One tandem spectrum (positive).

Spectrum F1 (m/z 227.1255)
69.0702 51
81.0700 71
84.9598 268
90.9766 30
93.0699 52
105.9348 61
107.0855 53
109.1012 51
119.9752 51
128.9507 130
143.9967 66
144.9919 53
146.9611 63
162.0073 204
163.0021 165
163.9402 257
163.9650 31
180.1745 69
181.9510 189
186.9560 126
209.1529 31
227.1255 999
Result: Ion formula probably C10H20NaO4+. The call may need more than this one scan. Much of the strong signal is not assigned to this ion. It comes off at 3.0 min.

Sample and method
Organism: Leptospira
Acquired on: Q Exactive
Preparation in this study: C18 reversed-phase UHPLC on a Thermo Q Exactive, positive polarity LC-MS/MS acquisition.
Method: C18 RP-UHPLC Q Exactive positive mode
Accession: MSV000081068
